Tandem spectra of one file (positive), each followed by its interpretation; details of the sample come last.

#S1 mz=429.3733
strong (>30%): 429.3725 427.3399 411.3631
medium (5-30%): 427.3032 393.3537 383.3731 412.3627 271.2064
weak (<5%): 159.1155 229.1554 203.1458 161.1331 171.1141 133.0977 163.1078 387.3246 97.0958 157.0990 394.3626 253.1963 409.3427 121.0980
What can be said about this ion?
Best ion formula, uncertain: C29H49O2+. RT = 324 s

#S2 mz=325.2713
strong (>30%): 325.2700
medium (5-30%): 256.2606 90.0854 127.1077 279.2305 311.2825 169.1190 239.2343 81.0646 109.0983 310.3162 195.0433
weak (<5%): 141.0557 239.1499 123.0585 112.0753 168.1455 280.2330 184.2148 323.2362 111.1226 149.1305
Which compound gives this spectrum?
Best ion formula, uncertain: C20H37O3+. A better scan would help confirm this. RT = 321 s

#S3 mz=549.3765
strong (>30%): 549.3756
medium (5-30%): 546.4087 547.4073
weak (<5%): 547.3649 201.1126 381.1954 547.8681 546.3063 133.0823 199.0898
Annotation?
Best ion formula, uncertain: C32H53O7+. A better scan would help confirm this. RT = 315 s

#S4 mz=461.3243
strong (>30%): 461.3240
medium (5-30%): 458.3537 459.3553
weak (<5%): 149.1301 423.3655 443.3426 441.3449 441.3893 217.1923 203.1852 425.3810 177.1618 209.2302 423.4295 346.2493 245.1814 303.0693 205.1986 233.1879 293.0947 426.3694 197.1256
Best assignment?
Best ion formula, uncertain: C28H45O5+. A better scan would help confirm this. RT = 315 s

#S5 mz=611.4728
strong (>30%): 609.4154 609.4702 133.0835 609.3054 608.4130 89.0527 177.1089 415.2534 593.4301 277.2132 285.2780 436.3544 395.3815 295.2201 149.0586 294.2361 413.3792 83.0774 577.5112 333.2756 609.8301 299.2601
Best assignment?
Best ion formula, uncertain: C32H67O10+. A better scan would help confirm this. RT = 316 s

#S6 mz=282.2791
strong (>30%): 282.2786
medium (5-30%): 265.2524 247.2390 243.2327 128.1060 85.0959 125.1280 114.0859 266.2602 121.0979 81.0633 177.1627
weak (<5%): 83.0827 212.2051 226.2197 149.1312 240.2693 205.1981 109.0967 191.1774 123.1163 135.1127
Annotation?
Likely the lipid FA 18:1 amide (C18H35NO, [M+H]+). RT = 313 s

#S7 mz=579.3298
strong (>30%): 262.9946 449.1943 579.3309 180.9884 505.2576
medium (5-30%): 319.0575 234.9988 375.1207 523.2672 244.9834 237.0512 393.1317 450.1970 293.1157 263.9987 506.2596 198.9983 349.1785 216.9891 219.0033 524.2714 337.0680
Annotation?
Best ion formula, uncertain: C28H52O10P+. Estimated probability 0.67. RT = 317 s.
Assigned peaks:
  180.9884 C4H6O6P+
  198.9983 C4H8O7P+
  216.9891 C7H6O6P+
  219.0033 C7H8O6P+
  234.9988 C7H8O7P+
  244.9834 C8H6O7P+
  337.0680 C12H18O9P+
  349.1785 C16H30O6P+
  393.1317 C16H26O9P+ (loss of C12H26O)
  449.1943 C20H34O9P+ (loss of C8H18O)
  505.2576 C24H42O9P+ (loss of C4H10O)
  523.2672 C24H44O10P+ (loss of C4H8)
  579.3309 C28H52O10P+ precursor

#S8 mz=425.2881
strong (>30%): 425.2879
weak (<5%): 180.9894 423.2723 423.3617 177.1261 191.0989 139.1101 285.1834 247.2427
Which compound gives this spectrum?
Best ion formula, uncertain: C22H42NaO6+. This ion alone may not settle the call. RT = 318 s

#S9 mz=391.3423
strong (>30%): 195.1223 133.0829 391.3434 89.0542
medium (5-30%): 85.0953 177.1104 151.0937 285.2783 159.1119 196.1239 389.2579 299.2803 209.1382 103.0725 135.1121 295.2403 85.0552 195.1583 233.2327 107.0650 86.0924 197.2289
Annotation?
C22H47O5+; most likely C22H46O5 as [M+H]+. No structure assigned. RT = 320 s

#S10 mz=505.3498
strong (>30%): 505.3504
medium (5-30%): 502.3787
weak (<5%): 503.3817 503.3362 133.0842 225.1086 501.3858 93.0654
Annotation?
Best ion formula, uncertain: C28H50NaO6+. This ion alone may not settle the call. RT = 316 s

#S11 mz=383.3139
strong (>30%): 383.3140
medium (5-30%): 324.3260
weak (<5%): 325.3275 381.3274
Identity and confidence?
Best ion formula, uncertain: C21H44NaO4+. This ion alone may not settle the call. RT = 331 s

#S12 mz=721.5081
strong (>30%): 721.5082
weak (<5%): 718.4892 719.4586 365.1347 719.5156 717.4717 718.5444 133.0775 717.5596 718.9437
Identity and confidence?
Best ion formula, uncertain: C36H74NaO12+. This ion alone may not settle the call. RT = 314 s

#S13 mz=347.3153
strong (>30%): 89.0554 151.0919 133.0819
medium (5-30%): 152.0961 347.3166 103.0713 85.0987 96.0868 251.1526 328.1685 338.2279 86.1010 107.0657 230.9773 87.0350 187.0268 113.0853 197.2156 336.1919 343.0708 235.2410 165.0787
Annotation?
The ion is C20H43O4+. A better scan would help confirm this. Some main peaks are unassigned, so the spectrum may be mixed. RT = 320 s

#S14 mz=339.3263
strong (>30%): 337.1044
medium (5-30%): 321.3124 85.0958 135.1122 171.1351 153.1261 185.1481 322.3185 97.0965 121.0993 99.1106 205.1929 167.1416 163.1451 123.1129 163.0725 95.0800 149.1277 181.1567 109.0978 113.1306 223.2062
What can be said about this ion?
The ion is C22H43O2+. Some main peaks are unassigned, so the spectrum may be mixed. RT = 325 s

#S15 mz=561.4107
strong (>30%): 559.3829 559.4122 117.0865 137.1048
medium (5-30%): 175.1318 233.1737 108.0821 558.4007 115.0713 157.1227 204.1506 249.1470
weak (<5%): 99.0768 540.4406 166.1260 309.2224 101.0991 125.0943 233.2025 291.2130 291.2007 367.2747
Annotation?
Best ion formula, uncertain: C34H57O6+. A better scan would help confirm this. Some main peaks are unassigned, so the spectrum may be mixed. RT = 317 s

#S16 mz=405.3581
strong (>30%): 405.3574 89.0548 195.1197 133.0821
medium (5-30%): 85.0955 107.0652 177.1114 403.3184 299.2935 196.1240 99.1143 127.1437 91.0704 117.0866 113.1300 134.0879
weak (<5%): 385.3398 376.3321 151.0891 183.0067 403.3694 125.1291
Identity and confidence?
The ion is C23H49O5+. A better scan would help confirm this. Some main peaks are unassigned, so the spectrum may be mixed. RT = 331 s

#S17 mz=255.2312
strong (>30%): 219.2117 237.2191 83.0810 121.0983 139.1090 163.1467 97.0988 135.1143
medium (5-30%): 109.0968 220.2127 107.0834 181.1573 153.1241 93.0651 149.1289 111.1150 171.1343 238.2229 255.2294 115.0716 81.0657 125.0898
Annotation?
The ion is C16H31O2+. Some main peaks are unassigned, so the spectrum may be mixed. RT = 310 s

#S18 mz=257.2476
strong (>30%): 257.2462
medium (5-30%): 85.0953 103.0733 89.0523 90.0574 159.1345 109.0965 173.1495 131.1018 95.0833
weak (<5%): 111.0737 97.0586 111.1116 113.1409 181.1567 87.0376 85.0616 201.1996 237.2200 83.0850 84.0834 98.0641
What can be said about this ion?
Best ion formula, uncertain: C16H33O2+. RT = 326 s

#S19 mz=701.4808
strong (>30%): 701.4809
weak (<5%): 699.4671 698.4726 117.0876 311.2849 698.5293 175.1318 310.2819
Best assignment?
Best ion formula, uncertain: C36H70NaO11+. A better scan would help confirm this. RT = 328 s

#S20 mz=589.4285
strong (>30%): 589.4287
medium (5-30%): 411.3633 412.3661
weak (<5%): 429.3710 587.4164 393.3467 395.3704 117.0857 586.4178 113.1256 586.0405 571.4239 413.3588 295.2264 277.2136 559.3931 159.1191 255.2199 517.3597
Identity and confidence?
Best ion formula, uncertain: C30H62NaO9+. This ion alone may not settle the call. RT = 317 s

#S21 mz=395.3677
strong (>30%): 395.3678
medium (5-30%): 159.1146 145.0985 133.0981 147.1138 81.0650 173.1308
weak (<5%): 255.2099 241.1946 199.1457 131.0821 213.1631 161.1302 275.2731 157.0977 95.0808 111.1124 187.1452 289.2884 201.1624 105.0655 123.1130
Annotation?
Best ion formula, uncertain: C29H47+. A better scan would help confirm this. RT = 312 s

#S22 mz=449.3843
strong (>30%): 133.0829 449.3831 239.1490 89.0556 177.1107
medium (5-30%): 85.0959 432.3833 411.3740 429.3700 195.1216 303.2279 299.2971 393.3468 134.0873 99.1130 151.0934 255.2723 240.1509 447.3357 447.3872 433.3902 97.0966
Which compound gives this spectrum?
Best ion formula, uncertain: C25H53O6+. A better scan would help confirm this. RT = 330 s

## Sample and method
Source: Homo sapiens
MS platform: maXis
Study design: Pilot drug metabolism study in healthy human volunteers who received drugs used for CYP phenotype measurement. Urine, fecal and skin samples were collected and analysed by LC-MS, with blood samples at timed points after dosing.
Sample metadata: material: skin; clinical group: healthy
Title: DrugMetabolism
Keywords: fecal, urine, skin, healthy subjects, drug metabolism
